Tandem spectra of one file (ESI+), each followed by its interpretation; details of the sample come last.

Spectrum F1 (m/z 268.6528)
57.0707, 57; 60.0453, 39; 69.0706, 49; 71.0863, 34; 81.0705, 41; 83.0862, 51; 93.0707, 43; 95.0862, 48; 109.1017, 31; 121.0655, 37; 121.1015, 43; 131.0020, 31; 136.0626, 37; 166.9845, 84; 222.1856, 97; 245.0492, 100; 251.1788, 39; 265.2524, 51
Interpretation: Unassigned. tR 12.8 min.

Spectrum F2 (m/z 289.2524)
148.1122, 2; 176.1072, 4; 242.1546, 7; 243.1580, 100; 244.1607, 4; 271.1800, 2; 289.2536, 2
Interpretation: Tentative composition C20H33O+. The call may need more than this one scan. Some main peaks are unassigned, so the spectrum may be mixed. tR 12.8 min.

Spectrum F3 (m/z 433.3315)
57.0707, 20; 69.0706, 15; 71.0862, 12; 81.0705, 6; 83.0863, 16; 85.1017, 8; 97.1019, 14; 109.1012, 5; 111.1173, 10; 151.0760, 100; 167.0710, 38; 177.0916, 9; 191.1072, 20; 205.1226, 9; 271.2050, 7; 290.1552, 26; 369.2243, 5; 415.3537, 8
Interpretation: Tentative composition C27H45O4+. Confidence 0.62. tR 12.9 min.
Annotated peaks: 205.1226 C13H17O2+; 191.1072 C12H15O2+; 177.0916 C11H13O2+; 167.0710 C9H11O3+; 151.0760 C9H11O2+; 111.1173 C8H15+; 109.1012 C8H13+; 97.1019 C7H13+; 85.1017 C6H13+; 83.0863 C6H11+; 81.0705 C6H9+; 71.0862 C5H11+; 69.0706 C5H9+; 57.0707 C4H9+

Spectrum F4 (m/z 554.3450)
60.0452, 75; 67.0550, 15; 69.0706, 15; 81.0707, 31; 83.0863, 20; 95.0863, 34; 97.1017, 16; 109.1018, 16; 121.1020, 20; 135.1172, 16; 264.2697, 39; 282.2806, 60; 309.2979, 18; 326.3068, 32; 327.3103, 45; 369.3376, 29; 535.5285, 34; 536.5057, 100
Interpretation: Fragments with one fitting formula: 135.1172 C10H15+, 121.1020 C9H13+, 109.1018 C8H13+, 97.1017 C7H13+, 95.0863 C7H11+, 83.0863 C6H11+, 81.0707 C6H9+, 69.0706 C5H9+, 67.0550 C5H7+. tR 12.9 min.

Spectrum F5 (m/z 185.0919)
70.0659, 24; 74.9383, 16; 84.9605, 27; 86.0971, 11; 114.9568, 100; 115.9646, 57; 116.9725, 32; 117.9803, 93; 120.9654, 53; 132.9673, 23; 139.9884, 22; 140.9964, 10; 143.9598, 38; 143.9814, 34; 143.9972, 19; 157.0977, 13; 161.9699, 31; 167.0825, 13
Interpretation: Tentative composition C8H13N2O3+. tR 12.9 min.

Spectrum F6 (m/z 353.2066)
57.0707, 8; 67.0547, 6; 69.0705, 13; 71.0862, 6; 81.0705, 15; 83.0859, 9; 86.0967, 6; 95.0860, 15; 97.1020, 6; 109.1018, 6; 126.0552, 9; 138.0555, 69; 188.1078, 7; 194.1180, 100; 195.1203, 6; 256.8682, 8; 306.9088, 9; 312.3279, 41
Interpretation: Tentative composition C18H29N2O5+. This ion alone may not settle the call. Confidence 0.58. tR 12.9 min.
Annotated peaks: 194.1180 C11H16NO2+; 188.1078 C12H14NO+; 138.0555 C7H8NO2+; 126.0552 C6H8NO2+; 109.1018 C8H13+; 97.1020 C7H13+; 95.0860 C7H11+; 86.0967 C5H12N+; 83.0859 C6H11+; 81.0705 C6H9+; 71.0862 C5H11+; 69.0705 C5H9+; 67.0547 C5H7+; 57.0707 C4H9+

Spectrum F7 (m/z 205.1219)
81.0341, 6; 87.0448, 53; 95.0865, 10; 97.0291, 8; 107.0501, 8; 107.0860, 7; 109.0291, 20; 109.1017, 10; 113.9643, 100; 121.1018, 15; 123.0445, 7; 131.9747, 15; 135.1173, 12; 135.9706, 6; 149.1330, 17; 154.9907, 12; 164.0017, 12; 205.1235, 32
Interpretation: Tentative composition C13H17O2+. tR 12.8 min.

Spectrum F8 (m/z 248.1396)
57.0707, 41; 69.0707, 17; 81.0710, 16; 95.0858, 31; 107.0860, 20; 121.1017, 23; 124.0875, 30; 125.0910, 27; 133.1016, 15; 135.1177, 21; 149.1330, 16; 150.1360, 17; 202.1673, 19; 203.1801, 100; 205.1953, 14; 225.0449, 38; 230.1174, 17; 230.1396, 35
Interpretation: Fragments with one fitting formula: 149.1330 C11H17+, 135.1177 C10H15+, 133.1016 C10H13+, 124.0875 C6H10N3+, 121.1017 C9H13+, 107.0860 C8H11+, 95.0858 C7H11+, 69.0707 C5H9+. tR 12.9 min.

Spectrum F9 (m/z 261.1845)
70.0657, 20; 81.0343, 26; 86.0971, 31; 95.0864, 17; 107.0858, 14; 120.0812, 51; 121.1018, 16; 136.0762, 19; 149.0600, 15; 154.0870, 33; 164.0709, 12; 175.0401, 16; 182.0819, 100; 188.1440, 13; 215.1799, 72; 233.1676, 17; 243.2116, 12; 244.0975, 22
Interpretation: Mass differences fit CH2O2 to 215.1799. Fragments with one fitting formula: 121.1018 C9H13+, 107.0858 C8H11+, 95.0864 C7H11+, 86.0971 C5H12N+, 81.0343 C5H5O+, 70.0657 C4H8N+. Commonly read as 86.0971 (leucine or isoleucine immonium), 70.0657 (proline immonium), though other structures fit. tR 12.9 min.

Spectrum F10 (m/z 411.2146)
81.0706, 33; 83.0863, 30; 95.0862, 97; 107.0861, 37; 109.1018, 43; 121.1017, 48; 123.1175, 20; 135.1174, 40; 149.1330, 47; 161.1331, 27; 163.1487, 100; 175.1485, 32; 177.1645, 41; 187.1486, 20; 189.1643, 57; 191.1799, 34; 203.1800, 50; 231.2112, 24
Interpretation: Tentative composition C20H36KO6+. This ion alone may not settle the call. Confidence 0.55. tR 12.8 min.
Annotated peaks: 231.2112 C17H27+; 203.1800 C15H23+; 191.1799 C14H23+; 189.1643 C14H21+; 187.1486 C14H19+; 177.1645 C13H21+; 175.1485 C13H19+; 163.1487 C12H19+; 161.1331 C12H17+; 149.1330 C11H17+; 135.1174 C10H15+; 123.1175 C9H15+; 121.1017 C9H13+; 109.1018 C8H13+; 107.0861 C8H11+; 95.0862 C7H11+; 83.0863 C6H11+; 81.0706 C6H9+

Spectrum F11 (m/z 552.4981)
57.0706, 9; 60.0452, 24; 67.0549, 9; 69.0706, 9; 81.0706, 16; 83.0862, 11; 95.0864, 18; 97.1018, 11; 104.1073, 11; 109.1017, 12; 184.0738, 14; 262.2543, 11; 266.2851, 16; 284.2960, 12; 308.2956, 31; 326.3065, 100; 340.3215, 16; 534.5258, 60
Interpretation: Tentative composition C34H66NO4+. Confidence 0.84. tR 12.9 min.
Annotated peaks: 340.3215 C21H42NO2+; 326.3065 C20H40NO2+; 308.2956 C20H38NO+; 284.2960 C18H38NO+; 266.2851 C18H36N+; 262.2543 C18H32N+; 184.0738 C9H12O4+•; 109.1017 C8H13+; 104.1073 C5H14NO+; 97.1018 C7H13+; 95.0864 C7H11+; 83.0862 C6H11+; 81.0706 C6H9+; 69.0706 C5H9+; 67.0549 C5H7+; 60.0452 C2H6NO+; 57.0706 C4H9+

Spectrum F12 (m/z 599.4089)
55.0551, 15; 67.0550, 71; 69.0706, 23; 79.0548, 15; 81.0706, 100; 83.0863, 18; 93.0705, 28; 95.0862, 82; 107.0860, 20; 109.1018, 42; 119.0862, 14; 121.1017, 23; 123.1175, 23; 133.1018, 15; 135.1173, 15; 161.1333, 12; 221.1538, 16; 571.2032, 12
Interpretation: Tentative composition C40H55O4+. The call may need more than this one scan. Confidence 0.70. tR 13.0 min.
Annotated peaks: 221.1538 C14H21O2+; 161.1333 C12H17+; 135.1173 C10H15+; 133.1018 C10H13+; 123.1175 C9H15+; 121.1017 C9H13+; 119.0862 C9H11+; 109.1018 C8H13+; 107.0860 C8H11+; 95.0862 C7H11+; 93.0705 C7H9+; 83.0863 C6H11+; 81.0706 C6H9+; 79.0548 C6H7+; 69.0706 C5H9+; 67.0550 C5H7+; 55.0551 C4H7+

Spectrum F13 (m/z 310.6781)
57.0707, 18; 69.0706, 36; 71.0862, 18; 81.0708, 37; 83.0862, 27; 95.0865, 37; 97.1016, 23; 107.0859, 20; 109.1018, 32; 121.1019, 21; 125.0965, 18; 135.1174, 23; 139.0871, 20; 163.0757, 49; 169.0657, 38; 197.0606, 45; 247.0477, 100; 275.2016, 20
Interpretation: Fragments with one fitting formula: 109.1018 C8H13+, 107.0859 C8H11+, 97.1016 C7H13+, 83.0862 C6H11+, 71.0862 C5H11+, 69.0706 C5H9+. tR 12.8 min.

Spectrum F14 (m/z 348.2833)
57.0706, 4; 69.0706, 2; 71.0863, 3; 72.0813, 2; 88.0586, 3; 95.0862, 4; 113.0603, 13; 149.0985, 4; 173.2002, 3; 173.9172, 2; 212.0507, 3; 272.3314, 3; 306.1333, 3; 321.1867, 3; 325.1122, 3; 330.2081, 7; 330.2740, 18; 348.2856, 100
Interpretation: Mass differences fit H2O to 330.2740. Fragments with one fitting formula: 113.0603 C6H9O2+, 95.0862 C7H11+, 72.0813 C4H10N+, 71.0863 C5H11+, 69.0706 C5H9+, 57.0706 C4H9+. tR 12.8 min.

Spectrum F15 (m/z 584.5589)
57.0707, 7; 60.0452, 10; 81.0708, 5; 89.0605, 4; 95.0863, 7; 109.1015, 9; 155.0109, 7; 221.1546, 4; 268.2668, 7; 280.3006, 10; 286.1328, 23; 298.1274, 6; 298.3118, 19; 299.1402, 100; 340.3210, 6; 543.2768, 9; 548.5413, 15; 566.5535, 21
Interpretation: Composition C36H74NO4+; not identified further. tR 12.8 min.

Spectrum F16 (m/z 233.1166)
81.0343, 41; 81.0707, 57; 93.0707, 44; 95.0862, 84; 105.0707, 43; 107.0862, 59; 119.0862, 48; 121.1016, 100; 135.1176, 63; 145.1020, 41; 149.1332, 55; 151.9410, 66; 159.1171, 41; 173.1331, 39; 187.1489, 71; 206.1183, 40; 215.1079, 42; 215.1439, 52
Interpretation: Mass differences fit H2O to 215.1079, C2H2O3 to 159.1171. Fragments with one fitting formula: 173.1331 C13H17+, 159.1171 C12H15+, 149.1332 C11H17+, 145.1020 C11H13+, 135.1176 C10H15+, 121.1016 C9H13+, 119.0862 C9H11+, 107.0862 C8H11+, 105.0707 C8H9+, 95.0862 C7H11+, 93.0707 C7H9+, 81.0707 C6H9+, 81.0343 C5H5O+. tR 12.9 min.

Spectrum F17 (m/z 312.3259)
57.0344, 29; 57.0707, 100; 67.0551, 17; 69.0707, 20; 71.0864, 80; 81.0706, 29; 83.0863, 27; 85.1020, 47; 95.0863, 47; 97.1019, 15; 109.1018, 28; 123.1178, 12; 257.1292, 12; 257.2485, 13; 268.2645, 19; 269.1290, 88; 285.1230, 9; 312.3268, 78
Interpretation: Ion C20H42NO+, likely [M+H]+ of C20H41NO; structure open. Confidence 0.79. tR 12.8 min.
Annotated peaks: 312.3268 precursor; 268.2645 C17H34NO+ (C3H8 lost); 123.1178 C9H15+; 109.1018 C8H13+; 97.1019 C7H13+; 95.0863 C7H11+; 85.1020 C6H13+; 83.0863 C6H11+; 81.0706 C6H9+; 71.0864 C5H11+; 69.0707 C5H9+; 67.0551 C5H7+; 57.0707 C4H9+; 57.0344 C3H5O+

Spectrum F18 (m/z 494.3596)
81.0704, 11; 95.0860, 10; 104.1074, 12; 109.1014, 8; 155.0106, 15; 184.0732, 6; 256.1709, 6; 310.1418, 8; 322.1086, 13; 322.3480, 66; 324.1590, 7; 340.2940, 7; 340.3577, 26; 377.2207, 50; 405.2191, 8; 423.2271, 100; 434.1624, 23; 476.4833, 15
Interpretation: Fragments with one fitting formula: 109.1014 C8H13+, 104.1074 C5H14NO+, 95.0860 C7H11+, 81.0704 C6H9+. tR 13.0 min.

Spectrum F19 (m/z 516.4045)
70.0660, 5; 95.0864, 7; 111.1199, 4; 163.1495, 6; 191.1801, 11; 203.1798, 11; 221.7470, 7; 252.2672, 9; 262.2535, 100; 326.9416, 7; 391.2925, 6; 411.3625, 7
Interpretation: Tentative composition C32H54NO4+. Confidence 0.69. tR 12.8 min.
Annotated peaks: 262.2535 C18H32N+; 203.1798 C15H23+; 191.1801 C14H23+; 163.1495 C12H19+; 95.0864 C7H11+; 70.0660 C4H8N+

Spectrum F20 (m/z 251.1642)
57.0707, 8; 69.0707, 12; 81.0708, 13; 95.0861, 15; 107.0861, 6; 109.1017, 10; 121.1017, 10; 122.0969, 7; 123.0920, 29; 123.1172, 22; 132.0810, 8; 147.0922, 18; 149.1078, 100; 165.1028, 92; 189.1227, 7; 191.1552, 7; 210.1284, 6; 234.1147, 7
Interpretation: Tentative composition C15H23O3+. This ion alone may not settle the call. tR 12.9 min.

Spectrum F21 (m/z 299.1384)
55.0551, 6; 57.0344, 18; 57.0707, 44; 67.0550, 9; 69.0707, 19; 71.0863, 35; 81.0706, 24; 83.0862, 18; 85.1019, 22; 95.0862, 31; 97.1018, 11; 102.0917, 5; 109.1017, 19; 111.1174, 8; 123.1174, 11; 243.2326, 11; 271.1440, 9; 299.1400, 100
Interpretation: Tentative composition C17H19N2O3+. The call may need more than this one scan. Confidence 0.64. tR 13.0 min.
Annotated peaks: 299.1400 precursor; 123.1174 C9H15+; 109.1017 C8H13+; 102.0917 C5H12NO+; 97.1018 C7H13+; 95.0862 C7H11+; 85.1019 C6H13+; 83.0862 C6H11+; 81.0706 C6H9+; 71.0863 C5H11+; 69.0707 C5H9+; 67.0550 C5H7+; 57.0707 C4H9+; 57.0344 C3H5O+; 55.0551 C4H7+

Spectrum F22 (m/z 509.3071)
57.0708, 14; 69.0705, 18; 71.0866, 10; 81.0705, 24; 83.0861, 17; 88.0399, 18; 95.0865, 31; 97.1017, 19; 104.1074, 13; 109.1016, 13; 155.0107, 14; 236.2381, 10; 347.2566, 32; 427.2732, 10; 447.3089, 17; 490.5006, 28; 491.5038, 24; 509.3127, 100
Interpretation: Mass differences fit C6H10O5 to 347.2566. Fragments with one fitting formula: 109.1016 C8H13+, 104.1074 C5H14NO+, 97.1017 C7H13+, 88.0399 C3H6NO2+, 83.0861 C6H11+, 81.0705 C6H9+, 69.0705 C5H9+. Commonly read as 104.1074 (choline), though other structures fit. tR 12.8 min.

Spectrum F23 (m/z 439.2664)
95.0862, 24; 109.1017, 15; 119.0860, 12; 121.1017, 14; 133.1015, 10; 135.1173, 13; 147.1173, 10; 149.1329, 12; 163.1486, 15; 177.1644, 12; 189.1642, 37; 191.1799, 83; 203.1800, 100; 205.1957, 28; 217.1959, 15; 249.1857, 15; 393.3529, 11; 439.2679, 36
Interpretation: Fragments with one fitting formula: 163.1486 C12H19+, 149.1329 C11H17+, 147.1173 C11H15+, 135.1173 C10H15+, 133.1015 C10H13+, 121.1017 C9H13+, 119.0860 C9H11+, 109.1017 C8H13+, 95.0862 C7H11+. Ranked ion formulas (unconfirmed): C22H40NaO7+ (96% of fragment height). tR 12.9 min.

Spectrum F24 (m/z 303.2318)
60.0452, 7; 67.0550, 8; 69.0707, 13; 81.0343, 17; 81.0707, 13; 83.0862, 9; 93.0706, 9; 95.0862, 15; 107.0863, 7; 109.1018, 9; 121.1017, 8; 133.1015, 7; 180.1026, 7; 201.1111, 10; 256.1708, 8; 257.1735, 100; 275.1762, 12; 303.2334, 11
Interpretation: Composition C20H31O2+; not identified further. Some main peaks are unassigned, so the spectrum may be mixed. tR 12.9 min.

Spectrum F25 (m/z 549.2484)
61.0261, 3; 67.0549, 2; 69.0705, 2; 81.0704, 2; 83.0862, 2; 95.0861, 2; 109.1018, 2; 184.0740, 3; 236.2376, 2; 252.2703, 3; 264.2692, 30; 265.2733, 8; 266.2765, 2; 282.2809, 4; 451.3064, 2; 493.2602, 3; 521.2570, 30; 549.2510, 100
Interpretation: Mass differences fit CO to 521.2570. Fragments with one fitting formula: 109.1018 C8H13+, 95.0861 C7H11+, 83.0862 C6H11+, 81.0704 C6H9+, 69.0705 C5H9+, 67.0549 C5H7+. tR 12.8 min.

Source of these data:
Source given for the study: cereal vinegar sediment (food)
Instrument: Q Exactive HF-X
Preparation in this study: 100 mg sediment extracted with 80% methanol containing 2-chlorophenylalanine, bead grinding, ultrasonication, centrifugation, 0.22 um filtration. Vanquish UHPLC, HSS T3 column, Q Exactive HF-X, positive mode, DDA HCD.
Run details: method: positive mode, HSS T3, Q Exactive HF-X; material: cereal vinegar sediment; extract: 80% methanol
Study: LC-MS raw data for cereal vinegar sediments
